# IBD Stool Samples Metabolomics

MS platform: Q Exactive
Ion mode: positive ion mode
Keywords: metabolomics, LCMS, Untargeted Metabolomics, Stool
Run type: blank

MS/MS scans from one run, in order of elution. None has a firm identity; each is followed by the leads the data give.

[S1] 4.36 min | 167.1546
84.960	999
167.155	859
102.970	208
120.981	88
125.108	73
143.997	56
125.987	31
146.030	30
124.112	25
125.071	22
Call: Best ion formula, uncertain: C10H19N2+. This spectrum alone may not be enough to confirm it. Much of the strong signal is not assigned to this ion.

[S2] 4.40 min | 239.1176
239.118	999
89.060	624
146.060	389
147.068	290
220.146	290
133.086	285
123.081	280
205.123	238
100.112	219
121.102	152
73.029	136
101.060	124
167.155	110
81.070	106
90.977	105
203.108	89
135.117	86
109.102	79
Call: Best ion formula, uncertain: C15H15N2O+. A better scan would help confirm this.

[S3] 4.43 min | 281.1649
281.165	999	precursor
225.102	633	C14H13N2O+
239.118	477	C15H15N2O+
238.110	232	C15H14N2O+•
82.945	164
146.060	140	C9H8NO+
226.105	121
188.107	115	C12H14NO+
147.068	94	C9H9NO+•
189.115	84	C12H15NO+•
240.121	82
80.948	72
90.977	71
216.951	68
107.085	40	C8H11+
95.086	35	C7H11+
111.117	34	C8H15+
128.954	33
Call: Best ion formula, uncertain: C18H21N2O+. Confidence 0.73.

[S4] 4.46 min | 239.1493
89.060	999	C4H9O2+ (*CCOCCO)
91.054	729	C7H7+
146.060	543
100.112	463
123.081	446	C8H11O+
133.086	413	C6H13O3+ (*CCOCCOCCO)
147.068	383
73.029	351	C3H5O2+
90.977	261
118.065	222
195.123	204	C8H19O5+
167.155	193
196.099	166
73.065	123	C4H9O+
121.065	118	C8H9O+
101.141	112
119.837	107
52.905	104
Call: Likely pentaethylene glycol, OCCOCCOCCOCCOCCO (C10H22O6, [M+H]+). Likely class: Organooxygen compounds. Confidence 0.70.
Possible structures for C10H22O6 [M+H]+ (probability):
  pentaethylene glycol, OCCOCCOCCOCCOCCO 70%
  not listed 30%

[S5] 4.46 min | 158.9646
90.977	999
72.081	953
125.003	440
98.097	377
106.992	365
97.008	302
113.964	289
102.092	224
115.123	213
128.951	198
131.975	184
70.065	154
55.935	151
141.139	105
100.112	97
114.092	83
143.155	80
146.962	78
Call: No formula scored well. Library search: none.

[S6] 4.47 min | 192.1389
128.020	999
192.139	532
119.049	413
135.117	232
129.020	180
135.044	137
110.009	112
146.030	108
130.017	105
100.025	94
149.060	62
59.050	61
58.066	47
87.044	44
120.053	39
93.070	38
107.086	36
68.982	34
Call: Best ion formula, uncertain: C12H18NO+. Much of the strong signal is not assigned to this ion.

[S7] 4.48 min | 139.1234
139.123	999	precursor
74.097	115	C4H12N+
98.097	96	C6H12N+
70.065	53	C4H8N+
97.076	49	C5H9N2+
111.092	48	C6H11N2+
56.965	34
113.964	31
116.972	27
98.060	23
96.081	23	C6H10N+
121.040	16
72.081	16	C4H10N+
124.113	15
125.108	13	C7H13N2+
81.034	13
111.969	13
72.938	11
Call: Best ion formula, uncertain: C8H15N2+. A better scan would help confirm this. Confidence 0.85.

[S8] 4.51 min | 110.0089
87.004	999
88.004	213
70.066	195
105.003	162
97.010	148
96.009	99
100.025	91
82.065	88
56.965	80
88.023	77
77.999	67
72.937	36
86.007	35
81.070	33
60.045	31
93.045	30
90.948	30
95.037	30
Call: Likely magnesium adduct ion: MgC3H4NO2+. Confidence 0.94.

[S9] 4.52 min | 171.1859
100.112	999	C6H14N+
142.147	836
113.108	205	C6H13N2+
171.186	146	precursor
72.081	111	C4H10N+
89.071	83
86.097	75	C5H12N+
143.150	70
101.116	63
88.953	60
128.144	58	C8H18N+
72.045	57
148.977	36
111.081	29
150.015	27
141.140	24
Call: Likely formula C10H22N2 ([M+H]+, ion C10H23N2+). Confidence 0.88.
Possible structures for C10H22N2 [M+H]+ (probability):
  N,N,N',N'-tetraethylethene-1,2-diamine, CCN(C=CN(CC)CC)CC 17%
  not listed 83%

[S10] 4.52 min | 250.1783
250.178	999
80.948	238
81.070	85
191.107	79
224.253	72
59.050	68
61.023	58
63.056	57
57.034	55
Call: Composition C13H25NNaO2+; not identified further. This ion alone may not settle the call.

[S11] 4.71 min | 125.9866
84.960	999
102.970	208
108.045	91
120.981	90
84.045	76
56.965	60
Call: Likely calcium adduct ion: CaC3H4NO2+. Confidence 0.65.

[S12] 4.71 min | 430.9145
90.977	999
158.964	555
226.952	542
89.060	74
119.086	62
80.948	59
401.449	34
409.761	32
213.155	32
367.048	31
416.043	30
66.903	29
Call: Likely salt cluster ion: C6H6O12Na7+. Confidence 0.84.

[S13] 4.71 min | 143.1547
100.112	999	C6H14N+
114.115	973
72.081	479	C4H10N+
121.966	455
84.960	376
143.155	213	precursor
98.097	109	C6H12N+
79.018	104
103.956	96
85.076	90	C4H9N2+
102.970	78
86.097	67	C5H12N+
120.024	65
113.107	64	C6H13N2+
98.060	61
88.023	61
115.119	54
55.055	52	C4H7+
Call: Likely formula C8H18N2 ([M+H]+, ion C8H19N2+). Confidence 0.80.

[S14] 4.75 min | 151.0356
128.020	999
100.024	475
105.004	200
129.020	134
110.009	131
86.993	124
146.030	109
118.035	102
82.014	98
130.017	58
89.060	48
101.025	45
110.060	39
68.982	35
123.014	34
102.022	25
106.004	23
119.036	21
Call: Likely magnesium adduct ion: MgC5H7N2O2+. Confidence 0.79.

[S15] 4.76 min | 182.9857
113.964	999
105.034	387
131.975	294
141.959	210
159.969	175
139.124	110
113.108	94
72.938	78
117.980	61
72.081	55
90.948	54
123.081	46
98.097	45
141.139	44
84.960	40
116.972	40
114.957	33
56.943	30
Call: Likely inorganic or metal-containing ion. Confidence 0.80.

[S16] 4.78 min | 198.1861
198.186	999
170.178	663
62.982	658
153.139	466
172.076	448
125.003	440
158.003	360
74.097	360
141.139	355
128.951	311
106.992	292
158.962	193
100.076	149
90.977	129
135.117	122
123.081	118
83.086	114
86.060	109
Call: Fragments with one fitting formula: 153.139 C9H17N2+, 141.139 C8H17N2+, 100.076 C5H10NO+, 86.060 C4H8NO+, 83.086 C6H11+, 74.097 C4H12N+. No formula scored well. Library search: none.

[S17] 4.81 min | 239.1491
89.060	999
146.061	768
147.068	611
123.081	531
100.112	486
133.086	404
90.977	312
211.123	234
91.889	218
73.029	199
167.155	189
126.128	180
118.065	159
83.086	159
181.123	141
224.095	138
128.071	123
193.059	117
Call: Likely pentaethylene glycol, OCCOCCOCCOCCOCCO (C10H22O6, [M+H]+).

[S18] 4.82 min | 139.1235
139.123	999	precursor
74.097	138	C4H12N+
98.097	81	C6H12N+
70.065	54	C4H8N+
116.972	53
111.092	52	C6H11N2+
97.076	41	C5H9N2+
56.965	34
96.081	27	C6H10N+
113.964	26
124.113	20
98.060	19
125.108	15	C7H13N2+
83.049	15
72.937	15
121.040	15
122.060	11
72.081	11	C4H10N+
Call: Best ion formula, uncertain: C8H15N2+. A better scan would help confirm this. Confidence 0.86.

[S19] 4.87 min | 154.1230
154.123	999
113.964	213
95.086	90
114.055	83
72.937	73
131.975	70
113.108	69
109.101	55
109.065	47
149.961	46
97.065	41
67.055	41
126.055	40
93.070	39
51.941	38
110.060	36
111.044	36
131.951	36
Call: Best ion formula, uncertain: C9H16NO+. A better scan would help confirm this.

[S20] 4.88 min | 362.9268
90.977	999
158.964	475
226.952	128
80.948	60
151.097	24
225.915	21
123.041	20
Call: Likely salt cluster ion: C5H5O10Na6+. Confidence 0.94.

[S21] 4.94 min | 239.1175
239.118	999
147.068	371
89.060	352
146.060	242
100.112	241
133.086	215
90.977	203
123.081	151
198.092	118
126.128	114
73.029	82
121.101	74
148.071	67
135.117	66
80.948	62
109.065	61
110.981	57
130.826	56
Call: Best ion formula, uncertain: C15H15N2O+. A better scan would help confirm this.

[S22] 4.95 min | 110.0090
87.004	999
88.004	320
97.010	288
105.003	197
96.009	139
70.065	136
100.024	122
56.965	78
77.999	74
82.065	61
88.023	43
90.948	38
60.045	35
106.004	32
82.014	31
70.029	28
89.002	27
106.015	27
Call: Likely magnesium adduct ion: MgC3H4NO2+. Confidence 0.94.

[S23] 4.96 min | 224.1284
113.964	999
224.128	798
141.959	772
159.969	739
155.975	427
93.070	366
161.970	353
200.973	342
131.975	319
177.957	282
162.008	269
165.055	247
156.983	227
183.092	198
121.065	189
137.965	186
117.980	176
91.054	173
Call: Best ion formula, uncertain: C12H18NO3+. This spectrum alone may not be enough to confirm it. Much of the strong signal is not assigned to this ion.

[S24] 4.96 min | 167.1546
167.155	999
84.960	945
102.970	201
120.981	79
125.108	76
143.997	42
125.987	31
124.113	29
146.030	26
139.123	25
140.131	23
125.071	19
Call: Best ion formula, uncertain: C10H19N2+. This spectrum alone may not be enough to confirm it. Much of the strong signal is not assigned to this ion.

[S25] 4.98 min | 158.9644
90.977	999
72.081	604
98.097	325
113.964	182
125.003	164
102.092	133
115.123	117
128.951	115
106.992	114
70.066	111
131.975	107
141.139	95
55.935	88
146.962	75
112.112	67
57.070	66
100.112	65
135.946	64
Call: No formula scored well. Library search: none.
